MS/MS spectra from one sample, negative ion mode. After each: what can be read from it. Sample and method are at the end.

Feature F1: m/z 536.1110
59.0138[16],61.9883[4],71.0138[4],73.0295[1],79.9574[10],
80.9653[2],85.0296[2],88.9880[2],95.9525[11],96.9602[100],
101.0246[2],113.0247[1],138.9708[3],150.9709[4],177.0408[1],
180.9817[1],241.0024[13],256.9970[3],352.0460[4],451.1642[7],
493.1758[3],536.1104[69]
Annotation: Best ion formula, uncertain: C17H30NO14S2-. Estimated probability 0.59. Collision energy 27.5.
Assigned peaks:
  59.0138 C2H3O2-
  71.0138 C3H3O2-
  96.9602 HO4S-
  241.0024 C6H9O8S-
  536.1104 C17H30NO14S2- (precursor)

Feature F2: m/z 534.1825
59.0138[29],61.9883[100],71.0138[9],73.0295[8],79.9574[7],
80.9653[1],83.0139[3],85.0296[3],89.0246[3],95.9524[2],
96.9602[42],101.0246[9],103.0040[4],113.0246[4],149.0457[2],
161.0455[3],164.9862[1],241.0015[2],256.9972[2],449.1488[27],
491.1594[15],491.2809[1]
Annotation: Low-mass fragments fit 101.0246 C4H5O3-, 73.0295 C3H5O2-, 71.0138 C3H3O2-, 59.0138 C2H3O2-. Collision energy 27.5.

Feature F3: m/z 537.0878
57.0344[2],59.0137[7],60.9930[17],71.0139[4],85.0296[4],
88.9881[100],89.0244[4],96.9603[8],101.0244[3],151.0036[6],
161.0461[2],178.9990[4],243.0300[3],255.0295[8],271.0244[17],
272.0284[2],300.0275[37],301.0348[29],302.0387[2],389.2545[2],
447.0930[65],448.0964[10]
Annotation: Best ion formula, uncertain: C23H21O15-. Class: Flavonoids. Estimated probability 0.79. Collision energy 27.5.
Assigned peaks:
  59.0137 C2H3O2-
  60.9930 CHO3-
  71.0139 C3H3O2-
  88.9881 C2HO4-
  300.0275 C15H8O7-•
  301.0348 C15H9O7-
  447.0930 C21H19O11- loss of C2H2O4

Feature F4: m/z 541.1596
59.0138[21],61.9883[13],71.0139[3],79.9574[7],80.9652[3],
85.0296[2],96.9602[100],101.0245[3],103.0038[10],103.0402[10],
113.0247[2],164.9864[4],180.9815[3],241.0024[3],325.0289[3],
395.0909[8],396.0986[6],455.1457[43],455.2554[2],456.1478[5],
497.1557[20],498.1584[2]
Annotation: Low-mass fragments fit 103.0402 C4H7O3-, 103.0038 C3H3O4-, 59.0138 C2H3O2-. Collision energy 27.5.

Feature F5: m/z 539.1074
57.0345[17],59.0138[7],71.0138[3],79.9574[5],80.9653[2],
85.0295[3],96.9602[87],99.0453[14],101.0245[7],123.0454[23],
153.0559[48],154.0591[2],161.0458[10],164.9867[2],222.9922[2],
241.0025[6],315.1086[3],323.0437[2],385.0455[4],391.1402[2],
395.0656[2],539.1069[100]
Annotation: Ranked ion formulas (unconfirmed): C20H27O15S- 0.70. Assuming C20H27O15S-: main product ions: 385.0455 C12H17O12S-, 241.0025 C6H9O8S-, 161.0458 C6H9O5-, 153.0559 C8H9O3-, 123.0454 C7H7O2-, 101.0245 C4H5O3-, 99.0453 C5H7O2-, 96.9602 HO4S-, 59.0138 C2H3O2-, 57.0345 C3H5O-. Collision energy 27.5.

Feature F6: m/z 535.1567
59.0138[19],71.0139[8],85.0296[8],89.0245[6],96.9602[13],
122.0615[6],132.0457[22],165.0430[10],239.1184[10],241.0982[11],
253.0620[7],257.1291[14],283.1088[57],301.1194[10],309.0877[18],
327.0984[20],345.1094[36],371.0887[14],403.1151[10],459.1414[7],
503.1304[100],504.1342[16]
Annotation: Ranked ion formulas (unconfirmed): C24H27N2O12- 0.37; C25H31N2O7S2- 0.08. Mass differences fit CH4O to 503.1304. Low-mass fragments fit 122.0615 C7H8NO-, 89.0245 C3H5O3-, 85.0296 C4H5O2-, 71.0139 C3H3O2-, 59.0138 C2H3O2-. Collision energy 27.5.

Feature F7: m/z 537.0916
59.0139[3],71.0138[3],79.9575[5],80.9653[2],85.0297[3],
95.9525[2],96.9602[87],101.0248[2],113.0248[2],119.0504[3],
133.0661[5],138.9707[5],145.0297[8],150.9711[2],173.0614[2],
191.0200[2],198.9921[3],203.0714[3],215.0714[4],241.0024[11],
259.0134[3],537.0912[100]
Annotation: C20H25O15S-; most likely C20H26O15S as [M-H]-. No structure assigned. Estimated probability 0.79. Collision energy 27.5.
Assigned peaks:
  96.9602 HO4S-
  133.0661 C9H9O-
  138.9707 C2H3O5S-
  145.0297 C9H5O2-
  215.0714 C13H11O3-
  241.0024 C6H9O8S-
  537.0912 C20H25O15S- (precursor)

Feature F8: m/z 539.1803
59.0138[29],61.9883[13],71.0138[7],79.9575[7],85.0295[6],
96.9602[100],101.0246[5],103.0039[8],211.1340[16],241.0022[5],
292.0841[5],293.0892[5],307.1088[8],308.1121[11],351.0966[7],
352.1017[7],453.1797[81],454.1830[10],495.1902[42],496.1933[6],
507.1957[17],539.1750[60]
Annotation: Low-mass fragments fit 103.0039 C3H3O4-, 101.0246 C4H5O3-, 85.0295 C4H5O2-, 71.0138 C3H3O2-, 59.0138 C2H3O2-. Collision energy 27.5.

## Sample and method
Organism listed for the study: Pithecellobium dulce
Mass spectrometer: Q Exactive
Dataset: Reference metabolome of Pithecellobium dulce, several tissues, redundant spectra removed
